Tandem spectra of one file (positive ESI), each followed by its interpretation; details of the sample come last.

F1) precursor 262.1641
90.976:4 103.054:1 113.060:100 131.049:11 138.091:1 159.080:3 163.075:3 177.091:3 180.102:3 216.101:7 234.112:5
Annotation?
Ion formula probably C12H24NO5+. Another ion of the same compound would help confirm this. It comes off at 219 s.
Peak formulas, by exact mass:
113.060 C6H9O2+ loss of C6H15NO3
131.049 C9H7O+ loss of C3H17NO4

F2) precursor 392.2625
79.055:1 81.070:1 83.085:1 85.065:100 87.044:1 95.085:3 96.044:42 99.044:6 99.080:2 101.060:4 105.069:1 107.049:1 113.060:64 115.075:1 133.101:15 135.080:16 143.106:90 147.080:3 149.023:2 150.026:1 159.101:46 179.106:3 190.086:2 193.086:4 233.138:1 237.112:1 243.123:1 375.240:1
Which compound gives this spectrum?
Likely formula C19H37NO7 ([M+H]+, ion C19H38NO7+). A better scan would help confirm this. It comes off at 222 s.
Peak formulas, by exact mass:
85.065 C5H9O+
96.044 C5H6NO+
99.044 C5H7O2+
113.060 C6H9O2+
133.101 C10H13+
135.080 C9H11O+
143.106 C8H15O2+
159.101 C8H15O3+
193.086 C11H13O3+ loss of C8H25NO4
Ranked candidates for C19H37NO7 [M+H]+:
CCCCCCCCCCC(O)CC(=O)NC1C(O)OC(CO)C(O)C1O (in silico): 0.09
CCCCCCCCCCCCOC(=O)NC1C(O)OC(CO)C(O)C1O: 0.03
not listed: 0.88

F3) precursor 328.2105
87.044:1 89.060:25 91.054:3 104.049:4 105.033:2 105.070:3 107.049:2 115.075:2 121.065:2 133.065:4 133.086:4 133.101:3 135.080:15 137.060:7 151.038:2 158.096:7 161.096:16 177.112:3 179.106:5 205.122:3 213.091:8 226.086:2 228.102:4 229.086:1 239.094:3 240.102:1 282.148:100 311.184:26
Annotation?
Ion formula C17H30NO5+; adduct and structure open. A better scan would help confirm this. It comes off at 228 s.

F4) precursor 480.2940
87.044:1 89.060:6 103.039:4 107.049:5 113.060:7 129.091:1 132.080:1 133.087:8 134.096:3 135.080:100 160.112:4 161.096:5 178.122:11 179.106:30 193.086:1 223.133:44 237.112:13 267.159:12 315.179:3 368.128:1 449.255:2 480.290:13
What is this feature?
Likely formula C26H38O7 ([M+NH4]+, ion C26H42NO7+). It comes off at 231 s.
Peak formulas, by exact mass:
107.049 C7H7O+
113.060 C6H9O2+
135.080 C9H11O+
161.096 C11H13O+
178.122 C11H16NO+
179.106 C11H15O2+
223.133 C13H19O3+
237.112 C13H17O4+
267.159 C15H23O4+
480.290 precursor

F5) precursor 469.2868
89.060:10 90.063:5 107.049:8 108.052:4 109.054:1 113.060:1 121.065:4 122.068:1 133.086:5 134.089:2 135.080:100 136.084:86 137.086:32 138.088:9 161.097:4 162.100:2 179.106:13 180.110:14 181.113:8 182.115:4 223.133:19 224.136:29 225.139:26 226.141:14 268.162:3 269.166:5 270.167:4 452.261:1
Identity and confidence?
Fragments with one fitting formula: 135.080 C9H11O+, 133.086 C6H13O3+, 107.049 C7H7O+, 89.060 C4H9O2+. It comes off at 232 s.

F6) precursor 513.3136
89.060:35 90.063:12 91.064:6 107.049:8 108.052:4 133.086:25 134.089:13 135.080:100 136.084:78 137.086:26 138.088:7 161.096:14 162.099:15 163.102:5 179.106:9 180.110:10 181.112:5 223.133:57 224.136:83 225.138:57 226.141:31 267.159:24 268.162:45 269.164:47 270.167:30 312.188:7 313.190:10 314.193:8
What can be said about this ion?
Fragments with one fitting formula: 135.080 C9H11O+, 133.086 C6H13O3+, 107.049 C7H7O+, 89.060 C4H9O2+. Commonly read as 133.086 (polyethylene glycol unit), 89.060 (polyethylene glycol unit), though other structures fit. It comes off at 233 s.

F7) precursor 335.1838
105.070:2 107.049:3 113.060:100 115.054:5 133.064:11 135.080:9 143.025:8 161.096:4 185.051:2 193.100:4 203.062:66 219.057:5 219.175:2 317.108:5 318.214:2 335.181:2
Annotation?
Fragments with one fitting formula: 135.080 C9H11O+, 115.054 C9H7+, 113.060 C6H9O2+. It comes off at 233 s.

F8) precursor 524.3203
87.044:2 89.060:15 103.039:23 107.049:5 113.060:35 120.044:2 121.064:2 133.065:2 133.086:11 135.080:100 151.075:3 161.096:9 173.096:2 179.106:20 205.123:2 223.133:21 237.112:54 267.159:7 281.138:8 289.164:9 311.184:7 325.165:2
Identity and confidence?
Ion formula probably C28H46NO8+. It comes off at 234 s.
Peak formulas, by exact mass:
103.039 C4H7O3+
107.049 C7H7O+
113.060 C6H9O2+
135.080 C9H11O+
161.096 C11H13O+
179.106 C11H15O2+
223.133 C13H19O3+
237.112 C13H17O4+
267.159 C15H23O4+
281.138 C15H21O5+
289.164 C14H25O6+
311.184 C17H27O5+

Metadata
Organism: Homo sapiens
Instrument: Q Exactive
Study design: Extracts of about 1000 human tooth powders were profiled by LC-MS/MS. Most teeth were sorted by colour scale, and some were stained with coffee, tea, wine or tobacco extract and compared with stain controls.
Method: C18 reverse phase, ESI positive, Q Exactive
Clinical group: no disease reported
Extract: methanol-water (1:1)
Material: tooth powder
Study: phase2 1000 teeth
